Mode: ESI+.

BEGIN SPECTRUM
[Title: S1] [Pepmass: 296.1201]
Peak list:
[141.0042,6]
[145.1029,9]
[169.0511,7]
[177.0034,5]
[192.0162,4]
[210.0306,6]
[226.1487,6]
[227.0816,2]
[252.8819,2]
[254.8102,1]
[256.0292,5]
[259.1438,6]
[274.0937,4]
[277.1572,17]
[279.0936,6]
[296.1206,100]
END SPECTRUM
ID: Ion formula C17H18N3S+; adduct and structure open. This scan alone may not settle the call. Retention 3.3 min.

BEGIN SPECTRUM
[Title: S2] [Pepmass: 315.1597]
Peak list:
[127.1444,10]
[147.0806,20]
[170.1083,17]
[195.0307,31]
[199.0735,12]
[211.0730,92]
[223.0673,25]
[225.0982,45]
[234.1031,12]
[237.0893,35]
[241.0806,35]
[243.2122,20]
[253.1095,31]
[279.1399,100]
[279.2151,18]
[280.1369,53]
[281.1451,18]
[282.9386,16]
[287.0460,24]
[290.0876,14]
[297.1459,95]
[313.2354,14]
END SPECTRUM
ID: Ion formula C19H23O4+; adduct and structure open. Some main peaks are unassigned, so the spectrum may be mixed. Retention 3.6 min.

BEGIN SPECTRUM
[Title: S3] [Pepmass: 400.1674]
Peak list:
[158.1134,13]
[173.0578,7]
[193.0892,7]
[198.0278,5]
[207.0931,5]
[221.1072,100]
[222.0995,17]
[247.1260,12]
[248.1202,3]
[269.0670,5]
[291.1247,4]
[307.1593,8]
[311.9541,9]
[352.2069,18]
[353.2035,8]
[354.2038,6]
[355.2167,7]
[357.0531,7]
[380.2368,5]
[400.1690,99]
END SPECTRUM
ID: [M+H]+ of C21H25N3O3S, probably Quetiapine Sulfoxide, [O-][S+]1c2ccccc2N=C(N2CCN(CCOCCO)CC2)c2ccccc21. Confidence 0.85. Retention 3.2 min.
Chance of each structure for C21H25N3O3S [M+H]+: Quetiapine Sulfoxide, [O-][S+]1c2ccccc2N=C(N2CCN(CCOCCO)CC2)c2ccccc21, p=85%; other, p=15%
Peak formulas, by exact mass: 193.0892 = C8H17O3S+; 221.1072 = C15H13N2+; 222.0995 = C11H14N2O3+•; 247.1260 = C14H19N2S+; 400.1690 = precursor

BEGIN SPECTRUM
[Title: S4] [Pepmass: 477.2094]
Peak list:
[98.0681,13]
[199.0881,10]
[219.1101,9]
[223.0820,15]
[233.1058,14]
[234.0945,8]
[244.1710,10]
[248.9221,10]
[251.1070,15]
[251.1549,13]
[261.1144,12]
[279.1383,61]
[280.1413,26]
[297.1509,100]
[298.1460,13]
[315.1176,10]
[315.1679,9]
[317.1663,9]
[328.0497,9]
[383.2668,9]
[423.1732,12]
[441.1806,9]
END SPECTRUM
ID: Ion formula C25H33O9+; adduct and structure open. This scan alone may not settle the call. Retention 3.5 min.

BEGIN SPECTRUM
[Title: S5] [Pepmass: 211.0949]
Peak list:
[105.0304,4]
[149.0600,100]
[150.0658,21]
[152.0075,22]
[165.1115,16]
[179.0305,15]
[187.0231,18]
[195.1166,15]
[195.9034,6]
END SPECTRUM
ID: Ion formula C11H15O4+; adduct and structure open. This scan alone may not settle the call. Retention 3.4 min.

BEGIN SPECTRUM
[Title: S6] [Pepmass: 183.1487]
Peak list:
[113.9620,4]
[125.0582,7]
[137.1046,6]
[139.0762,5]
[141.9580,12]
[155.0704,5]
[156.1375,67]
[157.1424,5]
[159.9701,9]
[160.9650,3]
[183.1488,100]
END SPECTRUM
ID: Likely formula C10H18N2O ([M+H]+, ion C10H19N2O+). This scan alone may not settle the call. Confidence 0.86. Retention 3.4 min.
Peak formulas, by exact mass: 156.1375 = C9H18NO+ loss of HCN; 183.1488 = precursor

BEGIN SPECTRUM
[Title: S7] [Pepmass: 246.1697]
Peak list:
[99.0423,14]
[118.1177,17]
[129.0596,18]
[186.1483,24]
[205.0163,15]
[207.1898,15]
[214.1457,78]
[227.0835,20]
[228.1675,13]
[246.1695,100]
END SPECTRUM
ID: Best ion formula, uncertain: C12H24NO4+. This scan alone may not settle the call. Retention 3.4 min.

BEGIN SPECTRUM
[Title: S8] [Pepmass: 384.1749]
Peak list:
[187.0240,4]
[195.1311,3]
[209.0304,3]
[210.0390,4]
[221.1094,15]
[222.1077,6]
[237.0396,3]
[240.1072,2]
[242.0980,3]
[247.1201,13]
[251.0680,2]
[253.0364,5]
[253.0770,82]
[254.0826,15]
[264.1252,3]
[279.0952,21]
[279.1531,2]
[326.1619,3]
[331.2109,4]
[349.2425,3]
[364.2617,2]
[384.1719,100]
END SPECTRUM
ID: Ion formula C21H26N3O2S+; adduct and structure open. This scan alone may not settle the call. Retention 3.5 min.

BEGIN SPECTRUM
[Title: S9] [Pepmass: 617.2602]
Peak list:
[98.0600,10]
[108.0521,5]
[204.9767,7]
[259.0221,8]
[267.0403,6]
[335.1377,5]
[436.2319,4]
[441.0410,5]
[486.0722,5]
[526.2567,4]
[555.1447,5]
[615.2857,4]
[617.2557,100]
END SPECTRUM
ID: Best ion formula, uncertain: C30H42NaO12+. This scan alone may not settle the call. Retention 3.8 min.

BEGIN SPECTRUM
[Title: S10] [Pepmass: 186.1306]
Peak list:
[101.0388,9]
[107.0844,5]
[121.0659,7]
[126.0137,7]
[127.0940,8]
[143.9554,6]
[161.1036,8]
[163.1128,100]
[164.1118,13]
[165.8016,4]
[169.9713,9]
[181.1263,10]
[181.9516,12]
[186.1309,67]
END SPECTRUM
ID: No confident match or formula. Retention 3.5 min.

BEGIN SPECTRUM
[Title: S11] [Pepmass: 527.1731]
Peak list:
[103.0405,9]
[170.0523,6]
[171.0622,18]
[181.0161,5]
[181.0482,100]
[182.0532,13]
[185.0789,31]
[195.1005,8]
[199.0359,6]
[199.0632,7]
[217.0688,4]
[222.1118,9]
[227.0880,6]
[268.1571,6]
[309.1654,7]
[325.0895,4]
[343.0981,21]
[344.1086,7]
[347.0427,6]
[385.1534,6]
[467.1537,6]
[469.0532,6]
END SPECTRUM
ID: Likely formula C24H30O13 ([M+H]+, ion C24H31O13+). This scan alone may not settle the call. Confidence 0.74. Retention 3.4 min.
Chance of each structure for C24H30O13 [M+H]+: COc1cc(C(=O)OCC2OC(Oc3cc(OC)c(OC)c(OC)c3)C(O)C(O)C2O)cc(OC)c1O, p=15%; other, p=85%
Peak formulas, by exact mass: 181.0482 = C9H9O4+; 195.1005 = C11H15O3+; 217.0688 = C9H13O6+; 325.0895 = C15H17O8+; 467.1537 = C22H27O11+ loss of C2H4O2

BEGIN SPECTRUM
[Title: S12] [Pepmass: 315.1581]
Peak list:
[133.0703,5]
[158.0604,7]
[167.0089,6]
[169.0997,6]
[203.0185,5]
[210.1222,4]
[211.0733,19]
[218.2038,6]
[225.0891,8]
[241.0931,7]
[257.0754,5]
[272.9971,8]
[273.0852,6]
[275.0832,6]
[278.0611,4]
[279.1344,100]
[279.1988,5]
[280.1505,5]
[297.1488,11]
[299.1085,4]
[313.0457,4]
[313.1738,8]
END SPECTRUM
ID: Best ion formula, uncertain: C19H23O4+. Retention 3.6 min.

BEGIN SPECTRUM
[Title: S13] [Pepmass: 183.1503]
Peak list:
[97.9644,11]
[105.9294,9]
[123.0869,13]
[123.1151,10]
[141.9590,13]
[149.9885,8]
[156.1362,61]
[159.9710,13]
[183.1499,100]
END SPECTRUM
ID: Best ion formula, uncertain: C10H19N2O+. This scan alone may not settle the call. Retention 3.4 min.

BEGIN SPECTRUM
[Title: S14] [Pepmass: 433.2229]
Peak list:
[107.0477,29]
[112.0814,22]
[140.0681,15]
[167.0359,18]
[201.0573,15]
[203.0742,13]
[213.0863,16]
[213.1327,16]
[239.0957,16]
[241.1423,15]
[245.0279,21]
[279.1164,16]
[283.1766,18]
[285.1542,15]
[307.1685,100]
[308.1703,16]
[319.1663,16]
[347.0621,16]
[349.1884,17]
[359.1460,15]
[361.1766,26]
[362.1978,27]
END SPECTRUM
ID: Best ion formula, uncertain: C24H33O7+. This scan alone may not settle the call. Some main peaks are unassigned, so the spectrum may be mixed. Retention 3.8 min.

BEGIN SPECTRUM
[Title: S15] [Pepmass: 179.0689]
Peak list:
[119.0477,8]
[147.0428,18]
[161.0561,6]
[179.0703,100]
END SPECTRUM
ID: Likely formula C10H10O3 ([M+H]+, ion C10H11O3+). This scan alone may not settle the call. Confidence 0.72. Retention 3.2 min.
Chance of each structure for C10H10O3 [M+H]+: Coniferyl aldehyde, COc1cc(C=CC=O)ccc1O, p=27%; 3-(2-hydroxy-3-methoxyphenyl)prop-2-enal, COc1cccc(C=CC=O)c1O, p=9%; 3-(3-hydroxy-4-methoxyphenyl)prop-2-enal, COc1ccc(C=CC=O)cc1O, p=8%; other, p=56%
Peak formulas, by exact mass: 147.0428 = C9H7O2+ loss of CH4O; 179.0703 = precursor

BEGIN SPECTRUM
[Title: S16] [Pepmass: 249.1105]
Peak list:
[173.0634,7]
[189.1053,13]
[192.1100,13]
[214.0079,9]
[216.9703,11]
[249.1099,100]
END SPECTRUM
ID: Best ion formula, uncertain: C14H17O4+. This scan alone may not settle the call. Retention 3.0 min.

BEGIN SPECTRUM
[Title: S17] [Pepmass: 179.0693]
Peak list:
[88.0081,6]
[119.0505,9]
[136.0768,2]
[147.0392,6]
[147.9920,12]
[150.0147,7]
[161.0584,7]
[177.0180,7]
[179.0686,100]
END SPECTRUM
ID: Likely formula C10H10O3 ([M+H]+, ion C10H11O3+). Retention 3.2 min.

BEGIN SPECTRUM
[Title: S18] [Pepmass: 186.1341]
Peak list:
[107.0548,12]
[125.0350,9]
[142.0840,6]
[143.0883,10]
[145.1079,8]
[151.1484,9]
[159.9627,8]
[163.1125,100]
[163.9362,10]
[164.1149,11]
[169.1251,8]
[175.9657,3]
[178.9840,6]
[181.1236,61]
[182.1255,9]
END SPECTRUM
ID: No annotation. Retention 3.6 min.

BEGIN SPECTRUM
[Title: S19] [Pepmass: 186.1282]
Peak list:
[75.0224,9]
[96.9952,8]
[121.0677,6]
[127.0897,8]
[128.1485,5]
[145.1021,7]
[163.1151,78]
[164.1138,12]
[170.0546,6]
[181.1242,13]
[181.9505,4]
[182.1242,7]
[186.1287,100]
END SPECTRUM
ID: Fragments with one fitting formula: 145.1021 C11H13+. Retention 3.7 min.

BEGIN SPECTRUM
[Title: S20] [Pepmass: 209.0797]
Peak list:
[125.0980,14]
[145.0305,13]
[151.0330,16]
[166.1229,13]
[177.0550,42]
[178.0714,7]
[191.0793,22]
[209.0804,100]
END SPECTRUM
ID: [M+H]+ of C11H12O4; best candidate, uncertain: Methyl ferulate, COC(=O)C=Cc1ccc(O)c(OC)c1. Retention 3.2 min.

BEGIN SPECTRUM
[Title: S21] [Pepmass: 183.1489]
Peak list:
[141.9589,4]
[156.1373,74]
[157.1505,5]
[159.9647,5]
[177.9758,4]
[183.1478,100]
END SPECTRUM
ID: Likely formula C10H18N2O ([M+H]+, ion C10H19N2O+). Confidence 0.87. Retention 3.4 min.
Peak formulas, by exact mass: 156.1373 = C9H18NO+ loss of HCN; 183.1478 = precursor

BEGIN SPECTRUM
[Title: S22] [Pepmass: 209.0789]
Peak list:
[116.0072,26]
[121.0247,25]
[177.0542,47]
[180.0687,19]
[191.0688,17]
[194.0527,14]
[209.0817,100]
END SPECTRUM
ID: Ion formula C11H13O4+; adduct and structure open. This scan alone may not settle the call. Retention 3.2 min.

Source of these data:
Organism: Homo sapiens
MS platform: maXis
Study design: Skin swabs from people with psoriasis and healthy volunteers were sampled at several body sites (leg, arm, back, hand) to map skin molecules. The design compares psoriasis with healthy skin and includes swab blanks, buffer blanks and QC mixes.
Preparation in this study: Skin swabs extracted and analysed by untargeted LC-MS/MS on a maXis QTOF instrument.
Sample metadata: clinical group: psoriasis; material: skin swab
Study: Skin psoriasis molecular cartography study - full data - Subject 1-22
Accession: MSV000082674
